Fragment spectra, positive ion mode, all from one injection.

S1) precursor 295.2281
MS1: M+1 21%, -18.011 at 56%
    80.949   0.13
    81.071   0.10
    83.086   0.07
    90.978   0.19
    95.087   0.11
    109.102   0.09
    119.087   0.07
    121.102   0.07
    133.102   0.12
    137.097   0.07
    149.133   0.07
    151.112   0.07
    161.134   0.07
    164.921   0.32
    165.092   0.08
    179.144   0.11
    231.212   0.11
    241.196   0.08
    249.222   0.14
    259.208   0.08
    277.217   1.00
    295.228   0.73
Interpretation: Composition C18H31O3+; not identified further. Elutes at 13.0 min. Collision energy 25.

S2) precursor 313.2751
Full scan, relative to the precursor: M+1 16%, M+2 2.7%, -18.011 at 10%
    81.071   0.18 C6H9+
    83.086   0.16 C6H11+
    85.102   0.11 C6H13+
    90.977   0.19
    95.086   0.26 C7H11+
    97.102   0.15 C7H13+
    109.102   0.25 C8H13+
    111.117   0.09 C8H15+
    121.102   0.08 C9H13+
    123.117   0.13 C9H15+
    133.101   0.06
    135.117   0.07 C10H15+
    137.133   0.08
    161.133   0.06 C12H17+
    217.196   0.13
    225.222   0.06
    235.206   0.12
    253.217   0.06
    271.227   0.44
    277.217   0.11
    295.228   0.12
    313.275   1.00 C19H37O3+ precursor
Interpretation: Composition C19H37O3+; not identified further. May be an in-source fragment. Estimated probability 0.99. Elutes at 13.0 min. Collision energy 25.

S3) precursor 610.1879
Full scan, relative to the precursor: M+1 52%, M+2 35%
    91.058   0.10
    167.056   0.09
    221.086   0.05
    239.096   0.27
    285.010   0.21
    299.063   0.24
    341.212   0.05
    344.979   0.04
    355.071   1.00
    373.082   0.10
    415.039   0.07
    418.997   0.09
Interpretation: Reads as siloxane background ion. Estimated probability 0.95. Elutes at 13.0 min. Collision energy 25.

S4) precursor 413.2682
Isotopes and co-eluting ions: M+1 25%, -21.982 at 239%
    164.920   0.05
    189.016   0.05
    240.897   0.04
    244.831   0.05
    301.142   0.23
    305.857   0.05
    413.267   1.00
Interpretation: Best ion formula, uncertain: C24H38NaO4+. This scan alone may not settle the call. Elutes at 13.0 min. Collision energy 25.

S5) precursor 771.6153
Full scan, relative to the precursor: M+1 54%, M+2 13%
    110.913   0.01
    192.914   0.01
    195.101   0.04 C9H16NaO3+
    489.358   0.05 C28H50NaO5+
    515.294   0.01
    515.373   0.07 C30H52NaO5+
    577.520   0.02 C35H70NaO4+
    599.508   0.03
    771.614   1.00 C46H84NaO7+ precursor
Interpretation: Best ion formula, uncertain: C46H84NaO7+. Elutes at 13.0 min. Collision energy 25.

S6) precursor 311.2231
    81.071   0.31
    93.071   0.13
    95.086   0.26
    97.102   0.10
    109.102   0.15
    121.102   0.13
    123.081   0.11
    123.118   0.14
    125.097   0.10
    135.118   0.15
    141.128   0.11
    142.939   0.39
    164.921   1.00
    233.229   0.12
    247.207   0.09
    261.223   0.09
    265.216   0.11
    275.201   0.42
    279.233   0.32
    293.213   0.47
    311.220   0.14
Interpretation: Composition C18H31O4+; not identified further. The spectrum may be mixed. Elutes at 13.0 min. Collision energy 25.

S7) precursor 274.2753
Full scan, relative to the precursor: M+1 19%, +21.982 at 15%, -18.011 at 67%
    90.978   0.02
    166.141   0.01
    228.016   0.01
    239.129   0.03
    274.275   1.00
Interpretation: Best ion formula, uncertain: C16H36NO2+. Elutes at 13.0 min. Collision energy 25.

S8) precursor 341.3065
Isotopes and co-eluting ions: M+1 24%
    81.071   0.15 C6H9+
    83.087   0.31 C6H11+
    85.102   0.11 C6H13+
    90.978   0.18
    95.086   0.30 C7H11+
    97.102   0.38 C7H13+
    109.102   0.21 C8H13+
    111.117   0.12 C8H15+
    123.118   0.16 C9H15+
    135.118   0.11 C10H15+
    137.134   0.19 C10H17+
    141.128   0.16 C9H17O+
    147.118   0.11 C11H15+
    155.144   0.12 C10H19O+
    164.923   0.12
    245.228   0.25 C18H29+
    253.254   0.16 C17H33O+
    263.238   0.34 C18H31O+
    267.197   0.11
    281.248   0.17
    299.259   1.00
    341.309   0.42 C21H41O3+ precursor
Interpretation: Likely formula C21H40O3 ([M+H]+, ion C21H41O3+). Estimated probability 0.82. Elutes at 13.1 min. Collision energy 25.

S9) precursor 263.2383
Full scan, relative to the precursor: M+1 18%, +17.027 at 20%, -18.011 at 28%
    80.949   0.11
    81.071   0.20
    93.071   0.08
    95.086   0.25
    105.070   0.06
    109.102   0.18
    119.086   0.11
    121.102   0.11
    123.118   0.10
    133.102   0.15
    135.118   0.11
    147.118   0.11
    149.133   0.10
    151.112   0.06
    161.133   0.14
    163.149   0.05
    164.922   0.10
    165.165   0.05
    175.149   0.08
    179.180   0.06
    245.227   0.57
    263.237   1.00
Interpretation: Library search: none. No confident formula. Small ions: 165.165 C12H21+, 163.149 C12H19+, 161.133 C12H17+, 147.118 C11H15+, 135.118 C10H15+, 133.102 C10H13+, 123.118 C9H15+, 121.102 C9H13+, 119.086 C9H11+, 109.102 C8H13+, 105.070 C8H9+, 95.086 C7H11+, 93.071 C7H9+, 81.071 C6H9+. Elutes at 13.1 min. Collision energy 25.

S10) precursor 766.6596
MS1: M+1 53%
    81.071   0.07 C6H9+
    83.086   0.06 C6H11+
    95.086   0.09 C7H11+
    97.102   0.05 C7H13+
    102.129   0.14
    107.086   0.03
    109.102   0.28 C8H13+
    121.102   0.04 C9H13+
    155.107   0.04 C9H15O2+
    173.104   0.03
    173.118   0.16
    239.237   0.07
    265.254   0.06
    393.706   0.03
    467.299   0.04
    467.375   1.00
    493.391   0.94 C30H53O5+
    577.522   0.75 C37H69O4+
    642.602   0.03
Interpretation: Composition C46H88NO7+; not identified further. Class: Glycerolipids. Estimated probability 1.00. Elutes at 13.1 min. Collision energy 25.

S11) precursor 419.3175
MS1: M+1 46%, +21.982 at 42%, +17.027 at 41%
    85.102   0.51 C6H13+
    90.978   0.41
    108.059   0.10 C7H8O+•
    134.849   0.11
    149.024   1.00 C8H5O3+
    282.906   0.36
    300.917   0.14
    350.894   0.11
Interpretation: [M+H]+ of C26H42O4; a weak lead is Diisononyl phthalate, CC(C)CCCCCCOC(=O)c1ccccc1C(=O)OCCCCCCC(C)C or something close to it. Class: Benzene and substituted derivatives. This scan alone may not settle the call. Estimated probability 0.52. Elutes at 13.1 min. Collision energy 25.
Ranked candidates for C26H42O4 [M+H]+: Diisononyl phthalate, CC(C)CCCCCCOC(=O)c1ccccc1C(=O)OCCCCCCC(C)C 27%; bis(4,5-dimethylheptyl) benzene-1,2-dicarboxylate, CCC(C)C(C)CCCOC(=O)c1ccccc1C(=O)OCCCC(C)C(C)CC 5%; Octyl decyl phthalate, CCCCCCCCCCOC(=O)c1ccccc1C(=O)OCCCCCCCC 4%; Dinonyl phthalate, CCCCCCCCCOC(=O)c1ccccc1C(=O)OCCCCCCCCC 3%; bis(2-ethylheptyl) benzene-1,2-dicarboxylate, CCCCCC(CC)COC(=O)c1ccccc1C(=O)OCC(CC)CCCCC 3%; not listed 58%

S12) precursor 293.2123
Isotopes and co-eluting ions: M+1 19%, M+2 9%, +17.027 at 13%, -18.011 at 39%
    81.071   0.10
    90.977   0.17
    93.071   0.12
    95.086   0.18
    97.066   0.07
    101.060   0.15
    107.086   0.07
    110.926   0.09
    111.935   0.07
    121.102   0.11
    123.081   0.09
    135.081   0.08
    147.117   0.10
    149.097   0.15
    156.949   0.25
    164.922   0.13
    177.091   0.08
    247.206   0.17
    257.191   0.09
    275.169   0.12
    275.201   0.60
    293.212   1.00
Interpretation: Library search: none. No confident formula. Mass differences fit 2 H2O to 257.191. Small ions: 149.097 C10H13O+, 121.102 C9H13+, 107.086 C8H11+, 101.060 C5H9O2+, 97.066 C6H9O+, 95.086 C7H11+, 93.071 C7H9+, 81.071 C6H9+. Elutes at 13.1 min. Collision energy 25.

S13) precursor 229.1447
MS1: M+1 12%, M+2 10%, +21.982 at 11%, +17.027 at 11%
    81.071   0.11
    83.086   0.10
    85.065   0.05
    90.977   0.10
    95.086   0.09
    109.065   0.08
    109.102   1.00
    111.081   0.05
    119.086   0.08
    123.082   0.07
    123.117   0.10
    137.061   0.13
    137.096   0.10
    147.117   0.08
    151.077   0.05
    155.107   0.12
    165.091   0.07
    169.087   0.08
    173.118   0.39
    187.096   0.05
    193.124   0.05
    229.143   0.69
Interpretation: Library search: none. No confident formula. Small ions: 123.082 C8H11O+, 111.081 C7H11O+, 109.102 C8H13+, 95.086 C7H11+, 83.086 C6H11+, 81.071 C6H9+. Elutes at 13.1 min. Collision energy 25.

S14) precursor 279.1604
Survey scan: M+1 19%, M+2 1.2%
    80.949   0.05
    81.071   0.03
    95.087   0.04
    149.024   1.00 C8H5O3+
Interpretation: Likely formula C16H22O4 ([M+H]+, ion C16H23O4+). Estimated probability 0.96. Elutes at 13.1 min. Collision energy 25.
Ranked candidates for C16H22O4 [M+H]+: Dibutyl phthalate, CCCCOC(=O)c1ccccc1C(=O)OCCCC 30%; Diisobutyl phthalate, CC(C)COC(=O)c1ccccc1C(=O)OCC(C)C 8%; not listed 62%

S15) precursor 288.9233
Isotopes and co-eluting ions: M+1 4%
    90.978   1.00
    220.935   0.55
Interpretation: Reads as inorganic or metal-containing ion. This scan alone may not settle the call. Estimated probability 0.78. Elutes at 13.1 min. Collision energy 25.

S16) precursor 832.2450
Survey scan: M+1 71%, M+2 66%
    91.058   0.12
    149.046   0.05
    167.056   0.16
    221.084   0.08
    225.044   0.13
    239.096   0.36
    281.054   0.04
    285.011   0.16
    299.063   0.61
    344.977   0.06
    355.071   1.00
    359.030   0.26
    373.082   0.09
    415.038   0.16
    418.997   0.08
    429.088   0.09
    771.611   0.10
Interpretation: Reads as siloxane background ion. Estimated probability 0.95. Elutes at 13.1 min. Collision energy 25.

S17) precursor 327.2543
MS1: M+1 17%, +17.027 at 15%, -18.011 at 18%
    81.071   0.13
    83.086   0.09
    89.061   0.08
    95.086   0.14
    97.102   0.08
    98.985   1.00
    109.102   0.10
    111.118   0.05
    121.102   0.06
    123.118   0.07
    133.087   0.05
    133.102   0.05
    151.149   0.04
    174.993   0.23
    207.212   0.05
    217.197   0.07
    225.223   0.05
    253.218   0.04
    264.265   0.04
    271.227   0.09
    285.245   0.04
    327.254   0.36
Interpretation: Composition C19H35O4+; not identified further. This scan alone may not settle the call. Much of the strong signal is not assigned to this ion. Elutes at 13.1 min. Collision energy 25.

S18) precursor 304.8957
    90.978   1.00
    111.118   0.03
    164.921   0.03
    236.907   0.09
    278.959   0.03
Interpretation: Reads as inorganic or metal-containing ion. This scan alone may not settle the call. Estimated probability 0.78. Elutes at 13.1 min. Collision energy 25.

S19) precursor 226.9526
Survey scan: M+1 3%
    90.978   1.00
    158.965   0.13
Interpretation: Reads as salt cluster ion (C3HO4F3Na3+). Estimated probability 0.97. Elutes at 13.1 min. Collision energy 25.

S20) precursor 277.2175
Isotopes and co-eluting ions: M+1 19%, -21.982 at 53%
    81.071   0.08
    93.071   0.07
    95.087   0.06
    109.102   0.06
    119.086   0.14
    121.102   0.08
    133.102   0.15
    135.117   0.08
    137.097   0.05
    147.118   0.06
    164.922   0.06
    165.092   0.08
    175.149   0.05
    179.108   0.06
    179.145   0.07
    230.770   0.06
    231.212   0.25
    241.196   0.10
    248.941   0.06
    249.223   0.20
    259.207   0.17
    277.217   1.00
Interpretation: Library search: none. No confident formula. Mass differences fit CO to 249.223, CH2O2 to 231.212. Small ions: 147.118 C11H15+, 137.097 C9H13O+, 135.117 C10H15+, 133.102 C10H13+, 121.102 C9H13+, 119.086 C9H11+, 109.102 C8H13+, 95.087 C7H11+, 93.071 C7H9+, 81.071 C6H9+. Elutes at 13.1 min. Collision energy 25.

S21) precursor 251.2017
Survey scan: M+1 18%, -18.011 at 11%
    81.071   0.21 C6H9+
    83.087   0.11 C6H11+
    93.071   0.11 C7H9+
    95.087   0.21 C7H11+
    97.066   0.09 C6H9O+
    98.985   1.00
    107.087   0.08 C8H11+
    109.102   0.18 C8H13+
    119.086   0.09 C9H11+
    121.102   0.20 C9H13+
    123.117   0.12 C9H15+
    133.102   0.14 C10H13+
    135.081   0.07 C9H11O+
    135.118   0.12 C10H15+
    149.134   0.07 C11H17+
    159.118   0.11
    174.993   0.09
    205.124   0.07
    215.181   0.19 C16H23+
    233.191   0.16
    241.988   0.18
    251.202   0.66 C16H27O2+ precursor
Interpretation: Composition C16H27O2+; not identified further. Estimated probability 1.00. Elutes at 13.1 min. Collision energy 25.

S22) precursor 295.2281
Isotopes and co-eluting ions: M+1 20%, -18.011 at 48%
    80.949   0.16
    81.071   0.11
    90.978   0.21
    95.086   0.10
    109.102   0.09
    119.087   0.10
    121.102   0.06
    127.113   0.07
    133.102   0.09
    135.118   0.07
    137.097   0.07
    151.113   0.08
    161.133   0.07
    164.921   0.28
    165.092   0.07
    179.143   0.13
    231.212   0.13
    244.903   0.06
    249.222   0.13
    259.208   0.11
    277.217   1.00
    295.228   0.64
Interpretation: Composition C18H31O3+; not identified further. Elutes at 13.1 min. Collision energy 25.

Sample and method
Organism or sample type: Mus musculus
Instrument: Thermo Q Exactive Plus Orbitrap
Sample metadata: treatment: normal diet; time: 16 weeks; material: liver; method: positive mode, reversed phase C18; genotype: wild type; chromatography: Reversed phase; ACQUITY UPLC CSH C18 (100 x 2.1mm,1.7um)
Dataset: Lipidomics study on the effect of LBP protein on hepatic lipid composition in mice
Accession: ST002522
